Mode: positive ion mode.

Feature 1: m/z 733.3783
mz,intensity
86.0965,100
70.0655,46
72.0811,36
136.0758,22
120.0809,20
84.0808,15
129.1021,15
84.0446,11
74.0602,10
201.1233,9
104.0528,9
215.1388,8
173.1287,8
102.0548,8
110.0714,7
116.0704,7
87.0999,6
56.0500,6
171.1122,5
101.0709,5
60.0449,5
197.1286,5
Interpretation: By mass alone: 116.0704 C5H10NO2+, 102.0548 C4H8NO2+, 101.0709 C4H9N2O+, 86.0965 C5H12N+, 84.0808 C5H10N+, 84.0446 C4H6NO+, 74.0602 C3H8NO+, 72.0811 C4H10N+, 70.0655 C4H8N+, 56.0500 C3H6N+. Commonly read as 86.0965 (leucine or isoleucine immonium), 84.0808 (lysine or pipecolate immonium), 70.0655 (proline immonium), though other structures fit. Retention 2.7 min.

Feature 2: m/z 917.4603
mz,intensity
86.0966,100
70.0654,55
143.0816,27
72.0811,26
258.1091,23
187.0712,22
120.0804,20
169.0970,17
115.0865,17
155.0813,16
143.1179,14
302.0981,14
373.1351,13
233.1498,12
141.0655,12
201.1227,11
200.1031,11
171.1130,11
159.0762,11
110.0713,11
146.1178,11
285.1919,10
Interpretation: By mass alone: 159.0762 C6H11N2O3+, 146.1178 C7H16NO2+, 141.0655 C6H9N2O2+, 115.0865 C5H11N2O+, 86.0966 C5H12N+, 72.0811 C4H10N+, 70.0654 C4H8N+. Commonly read as 86.0966 (leucine or isoleucine immonium), 70.0654 (proline immonium), though other structures fit. Retention 2.8 min.

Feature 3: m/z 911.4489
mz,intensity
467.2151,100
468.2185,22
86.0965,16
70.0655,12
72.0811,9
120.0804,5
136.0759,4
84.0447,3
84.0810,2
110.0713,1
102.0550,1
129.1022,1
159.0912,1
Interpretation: By mass alone: 86.0965 C5H12N+, 72.0811 C4H10N+, 70.0655 C4H8N+. Commonly read as 86.0965 (leucine or isoleucine immonium), though other structures fit. Retention 2.8 min.

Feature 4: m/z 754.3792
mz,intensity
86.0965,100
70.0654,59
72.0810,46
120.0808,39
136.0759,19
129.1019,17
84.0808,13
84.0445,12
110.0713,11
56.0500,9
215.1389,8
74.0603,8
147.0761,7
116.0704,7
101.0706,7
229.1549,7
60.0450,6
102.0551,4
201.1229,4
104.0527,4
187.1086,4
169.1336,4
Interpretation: By mass alone: 147.0761 C5H11N2O3+, 116.0704 C5H10NO2+, 101.0706 C4H9N2O+, 86.0965 C5H12N+, 84.0808 C5H10N+, 84.0445 C4H6NO+, 74.0603 C3H8NO+, 72.0810 C4H10N+, 70.0654 C4H8N+, 60.0450 C2H6NO+, 56.0500 C3H6N+. Commonly read as 86.0965 (leucine or isoleucine immonium), 70.0654 (proline immonium), though other structures fit. Retention 2.8 min.

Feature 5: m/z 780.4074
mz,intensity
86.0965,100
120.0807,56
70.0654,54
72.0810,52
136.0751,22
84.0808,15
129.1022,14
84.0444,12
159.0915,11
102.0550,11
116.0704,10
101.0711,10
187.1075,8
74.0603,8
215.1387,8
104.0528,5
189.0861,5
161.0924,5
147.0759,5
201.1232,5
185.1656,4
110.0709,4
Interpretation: By mass alone: 159.0915 C10H11N2+, 116.0704 C5H10NO2+, 102.0550 C4H8NO2+, 101.0711 C4H9N2O+, 86.0965 C5H12N+, 84.0808 C5H10N+, 84.0444 C4H6NO+, 74.0603 C3H8NO+, 72.0810 C4H10N+, 70.0654 C4H8N+. Commonly read as 86.0965 (leucine or isoleucine immonium), 84.0808 (lysine or pipecolate immonium), 70.0654 (proline immonium), though other structures fit. Retention 3.0 min.

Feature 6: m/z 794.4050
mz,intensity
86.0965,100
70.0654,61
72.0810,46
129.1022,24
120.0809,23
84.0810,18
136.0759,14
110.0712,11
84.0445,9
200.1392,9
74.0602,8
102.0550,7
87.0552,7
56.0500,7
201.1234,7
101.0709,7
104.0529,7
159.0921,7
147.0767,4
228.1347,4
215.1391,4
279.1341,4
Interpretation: By mass alone: 102.0550 C4H8NO2+, 101.0709 C4H9N2O+, 87.0552 C3H7N2O+, 86.0965 C5H12N+, 84.0810 C5H10N+, 84.0445 C4H6NO+, 74.0602 C3H8NO+, 72.0810 C4H10N+, 70.0654 C4H8N+, 56.0500 C3H6N+. Commonly read as 86.0965 (leucine or isoleucine immonium), 84.0810 (lysine or pipecolate immonium), 70.0654 (proline immonium), though other structures fit. Retention 3.0 min.

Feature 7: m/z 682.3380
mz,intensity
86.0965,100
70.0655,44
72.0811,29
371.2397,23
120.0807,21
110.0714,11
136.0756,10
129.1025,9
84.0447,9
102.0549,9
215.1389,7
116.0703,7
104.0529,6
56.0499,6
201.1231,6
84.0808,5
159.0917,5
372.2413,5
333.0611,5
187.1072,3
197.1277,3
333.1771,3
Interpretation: By mass alone: 159.0917 C10H11N2+, 116.0703 C5H10NO2+, 102.0549 C4H8NO2+, 86.0965 C5H12N+, 84.0808 C5H10N+, 84.0447 C4H6NO+, 72.0811 C4H10N+, 70.0655 C4H8N+, 56.0499 C3H6N+. Commonly read as 86.0965 (leucine or isoleucine immonium), 70.0655 (proline immonium), though other structures fit. Retention 3.0 min.

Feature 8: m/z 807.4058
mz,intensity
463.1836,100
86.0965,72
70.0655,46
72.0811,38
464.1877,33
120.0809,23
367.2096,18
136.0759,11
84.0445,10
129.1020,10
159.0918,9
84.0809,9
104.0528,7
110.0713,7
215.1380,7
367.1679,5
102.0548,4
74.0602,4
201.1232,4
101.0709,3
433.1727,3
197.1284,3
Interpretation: By mass alone: 159.0918 C10H11N2+, 86.0965 C5H12N+, 84.0809 C5H10N+, 84.0445 C4H6NO+, 72.0811 C4H10N+, 70.0655 C4H8N+. Commonly read as 86.0965 (leucine or isoleucine immonium), 70.0655 (proline immonium), though other structures fit. Retention 3.2 min.

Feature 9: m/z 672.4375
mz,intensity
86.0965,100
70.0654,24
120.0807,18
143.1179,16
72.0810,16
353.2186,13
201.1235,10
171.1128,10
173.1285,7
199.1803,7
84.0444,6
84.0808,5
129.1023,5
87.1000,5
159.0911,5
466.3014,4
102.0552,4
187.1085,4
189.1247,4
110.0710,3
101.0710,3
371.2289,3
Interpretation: By mass alone: 86.0965 C5H12N+, 84.0808 C5H10N+, 84.0444 C4H6NO+, 72.0810 C4H10N+, 70.0654 C4H8N+. Commonly read as 86.0965 (leucine or isoleucine immonium), 70.0654 (proline immonium), though other structures fit. Retention 3.3 min.

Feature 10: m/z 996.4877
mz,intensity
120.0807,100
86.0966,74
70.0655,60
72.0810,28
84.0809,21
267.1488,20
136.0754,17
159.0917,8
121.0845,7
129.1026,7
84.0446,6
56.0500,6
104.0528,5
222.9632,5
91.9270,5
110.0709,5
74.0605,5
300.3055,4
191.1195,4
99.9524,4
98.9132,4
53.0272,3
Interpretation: By mass alone: 159.0917 C10H11N2+, 86.0966 C5H12N+, 84.0809 C5H10N+, 84.0446 C4H6NO+, 72.0810 C4H10N+, 70.0655 C4H8N+, 56.0500 C3H6N+. Commonly read as 86.0966 (leucine or isoleucine immonium), 84.0809 (lysine or pipecolate immonium), 70.0655 (proline immonium), though other structures fit. Retention 3.5 min.

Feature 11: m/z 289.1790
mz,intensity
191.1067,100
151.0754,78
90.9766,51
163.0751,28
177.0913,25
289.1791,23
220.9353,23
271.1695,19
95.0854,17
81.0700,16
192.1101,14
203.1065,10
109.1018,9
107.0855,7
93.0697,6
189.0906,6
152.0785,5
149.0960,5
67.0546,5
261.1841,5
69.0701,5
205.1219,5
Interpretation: Ion C18H25O3+, likely [M+H]+ of C18H24O3; structure open. (p = 0.76). Retention 4.6 min.
Peak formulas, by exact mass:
- 67.0546 = C5H7+
- 69.0701 = C5H9+
- 81.0700 = C6H9+
- 93.0697 = C7H9+
- 95.0854 = C7H11+
- 107.0855 = C8H11+
- 109.1018 = C8H13+
- 149.0960 = C10H13O+
- 151.0754 = C9H11O2+
- 163.0751 = C10H11O2+
- 177.0913 = C11H13O2+
- 189.0906 = C12H13O2+
- 191.1067 = C12H15O2+ loss of C6H10O
- 203.1065 = C13H15O2+ loss of C5H10O
- 205.1219 = C13H17O2+ loss of C5H8O
- 261.1841 = C17H25O2+ loss of CO
- 271.1695 = C18H23O2+ loss of H2O
- 289.1791 = C18H25O3+ precursor

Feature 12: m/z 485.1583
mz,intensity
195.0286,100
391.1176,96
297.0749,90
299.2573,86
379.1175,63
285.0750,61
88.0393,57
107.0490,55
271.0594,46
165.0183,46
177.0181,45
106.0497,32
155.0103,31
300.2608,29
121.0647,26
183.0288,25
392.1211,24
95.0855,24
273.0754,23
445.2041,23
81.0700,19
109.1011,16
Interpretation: Ion C29H25O7+, likely [M+H]+ of C29H24O7; structure open. (p = 0.72). Retention 5.0 min.
Peak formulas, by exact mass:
- 81.0700 = C6H9+
- 95.0855 = C7H11+
- 107.0490 = C7H7O+
- 109.1011 = C8H13+
- 121.0647 = C8H9O+
- 165.0183 = C8H5O4+
- 177.0181 = C9H5O4+
- 183.0288 = C8H7O5+
- 195.0286 = C9H7O5+
- 271.0594 = C15H11O5+
- 273.0754 = C15H13O5+
- 285.0750 = C16H13O5+
- 297.0749 = C17H13O5+
- 379.1175 = C22H19O6+
- 391.1176 = C23H19O6+ loss of C6H6O

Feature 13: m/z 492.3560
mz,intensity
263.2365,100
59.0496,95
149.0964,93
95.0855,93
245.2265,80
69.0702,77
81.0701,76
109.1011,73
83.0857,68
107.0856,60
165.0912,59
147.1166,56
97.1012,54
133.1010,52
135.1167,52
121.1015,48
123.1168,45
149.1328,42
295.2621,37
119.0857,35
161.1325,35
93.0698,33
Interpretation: By mass alone: 161.1325 C12H17+, 149.1328 C11H17+, 149.0964 C10H13O+, 147.1166 C11H15+, 135.1167 C10H15+, 133.1010 C10H13+, 123.1168 C9H15+, 121.1015 C9H13+, 119.0857 C9H11+, 109.1011 C8H13+, 107.0856 C8H11+, 97.1012 C7H13+, 95.0855 C7H11+, 93.0698 C7H9+, 83.0857 C6H11+, 81.0701 C6H9+, 69.0702 C5H9+, 59.0496 C3H7O+. Retention 5.1 min.

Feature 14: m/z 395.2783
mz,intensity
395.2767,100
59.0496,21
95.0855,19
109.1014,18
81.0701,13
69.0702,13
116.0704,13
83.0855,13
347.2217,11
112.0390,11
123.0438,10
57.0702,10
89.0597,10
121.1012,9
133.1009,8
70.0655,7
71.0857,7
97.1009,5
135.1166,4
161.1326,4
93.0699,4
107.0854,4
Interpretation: By mass alone: 161.1326 C12H17+, 135.1166 C10H15+, 133.1009 C10H13+, 121.1012 C9H13+, 116.0704 C5H10NO2+, 112.0390 C5H6NO2+, 109.1014 C8H13+, 107.0854 C8H11+, 97.1009 C7H13+, 95.0855 C7H11+, 93.0699 C7H9+, 89.0597 C4H9O2+, 83.0855 C6H11+, 81.0701 C6H9+, 71.0857 C5H11+, 70.0655 C4H8N+, 69.0702 C5H9+, 59.0496 C3H7O+, 57.0702 C4H9+. Commonly read as 89.0597 (polyethylene glycol unit), 70.0655 (proline immonium), though other structures fit. Retention 5.1 min.

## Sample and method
Sample origin: Mus musculus
Mass spectrometer: Q Exactive
Run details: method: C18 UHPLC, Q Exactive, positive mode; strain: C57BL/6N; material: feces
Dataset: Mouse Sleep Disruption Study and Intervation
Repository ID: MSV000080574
